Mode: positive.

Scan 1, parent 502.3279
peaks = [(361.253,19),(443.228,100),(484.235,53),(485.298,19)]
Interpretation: Best ion formula, uncertain: C26H49NO6P+. This scan alone may not settle the call. Much of the strong signal is not assigned to this ion. It comes off at 6.9 min.

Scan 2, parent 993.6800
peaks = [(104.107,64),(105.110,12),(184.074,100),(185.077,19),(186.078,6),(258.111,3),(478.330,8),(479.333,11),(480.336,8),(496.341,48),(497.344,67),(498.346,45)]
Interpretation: Best ion formula, uncertain: C48H101N2O14P2+. What was isolated is the M+2 isotope of that ion. Estimated probability 0.77. It comes off at 7.6 min.

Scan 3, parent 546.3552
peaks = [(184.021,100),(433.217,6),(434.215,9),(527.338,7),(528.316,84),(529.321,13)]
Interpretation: Ion formula C28H53NO7P+; adduct and structure open. This scan alone may not settle the call. Much of the strong signal is not assigned to this ion. It comes off at 7.0 min.

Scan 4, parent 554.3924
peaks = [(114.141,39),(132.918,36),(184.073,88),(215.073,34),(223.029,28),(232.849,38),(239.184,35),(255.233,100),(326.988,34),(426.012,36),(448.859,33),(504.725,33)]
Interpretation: Best ion formula, uncertain: C26H57N3O7P+. This scan alone may not settle the call. It comes off at 7.3 min.

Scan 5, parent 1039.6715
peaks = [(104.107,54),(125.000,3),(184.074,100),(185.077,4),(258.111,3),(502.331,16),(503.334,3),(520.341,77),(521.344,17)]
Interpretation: Best ion formula, uncertain: C52H101N2O14P2+. Estimated probability 0.84. It comes off at 6.8 min.
Peaks: m/z 184.074 C5H15NO4P+; m/z 104.107 C5H14NO+

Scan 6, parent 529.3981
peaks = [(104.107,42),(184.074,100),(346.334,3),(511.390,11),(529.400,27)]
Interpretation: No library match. Ranked ion formulas (unconfirmed): C32H53N2O4+ 0.71; C25H58N2O7P+ 0.19. The first would be C32H52N2O4 as [M+H]+. If C32H53N2O4+: fragments: 511.390 C32H51N2O3+, 104.107 C5H14NO+. Precursor loses H2O to 511.390. It comes off at 7.7 min.

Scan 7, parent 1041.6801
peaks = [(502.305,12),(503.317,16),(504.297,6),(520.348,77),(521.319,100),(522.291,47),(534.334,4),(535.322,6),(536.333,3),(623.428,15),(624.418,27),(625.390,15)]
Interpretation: Best ion formula, uncertain: C52H101N2O14P2+. What was isolated is the M+2 isotope of that ion. It comes off at 6.9 min.

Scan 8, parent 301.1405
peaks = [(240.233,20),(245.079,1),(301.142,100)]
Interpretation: Best ion formula, uncertain: C16H22NaO4+. It comes off at 6.8 min.

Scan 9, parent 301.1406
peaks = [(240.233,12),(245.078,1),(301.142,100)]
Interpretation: Ion formula C16H22NaO4+; adduct and structure open. Another ion of the same compound would help confirm this. It comes off at 7.4 min.

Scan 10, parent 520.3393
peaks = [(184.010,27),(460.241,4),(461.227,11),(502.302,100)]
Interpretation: Ion formula C26H51NO7P+; adduct and structure open. This scan alone may not settle the call. It comes off at 7.3 min.

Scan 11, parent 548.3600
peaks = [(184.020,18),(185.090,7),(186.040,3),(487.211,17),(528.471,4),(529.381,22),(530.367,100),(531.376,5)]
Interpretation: Best ion formula, uncertain: C28H53NO7P+. What was isolated is the M+2 isotope of that ion. It comes off at 7.4 min.

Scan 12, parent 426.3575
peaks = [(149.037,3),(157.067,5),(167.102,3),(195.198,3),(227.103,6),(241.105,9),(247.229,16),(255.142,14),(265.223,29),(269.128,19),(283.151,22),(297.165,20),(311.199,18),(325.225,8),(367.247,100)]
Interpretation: Best ion formula, uncertain: C25H48NO4+. This scan alone may not settle the call. Much of the strong signal is not assigned to this ion. It comes off at 7.5 min.

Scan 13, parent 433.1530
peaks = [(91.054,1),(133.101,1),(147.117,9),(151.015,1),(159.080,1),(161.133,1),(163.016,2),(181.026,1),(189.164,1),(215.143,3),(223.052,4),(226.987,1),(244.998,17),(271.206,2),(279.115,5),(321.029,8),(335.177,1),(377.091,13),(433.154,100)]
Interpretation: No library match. Ranked ion formulas (unconfirmed): C24H27NaO4P+ 0.23. Precursor loses C4H8 to 377.091. Fragments with one fitting formula: 161.133 C12H17+, 147.117 C11H15+. It comes off at 7.6 min.

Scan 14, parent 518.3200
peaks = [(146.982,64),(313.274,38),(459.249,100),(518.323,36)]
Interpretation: A weak lead: LPC 16:0, C24H50NO7P, [M+Na]+. Estimated probability 0.64. It comes off at 7.3 min.
Peaks: m/z 518.323 C24H50NNaO7P+ (precursor); m/z 459.249 C21H41NaO7P+ (C3H9N lost); m/z 313.274 C19H37O3+; m/z 146.982 C2H5NaO4P+

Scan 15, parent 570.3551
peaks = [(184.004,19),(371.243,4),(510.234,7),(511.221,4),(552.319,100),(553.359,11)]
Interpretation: Ion formula C30H53NO7P+; adduct and structure open. Class: Glycerophospholipids. This scan alone may not settle the call. Estimated probability 0.98. It comes off at 7.3 min.
Peaks: m/z 552.319 C30H49O7P+•

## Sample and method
Instrument: LTQ Velos ETD
Method: LC-MS/MS lipidomics, positive mode
Run type: pooled QC
Study: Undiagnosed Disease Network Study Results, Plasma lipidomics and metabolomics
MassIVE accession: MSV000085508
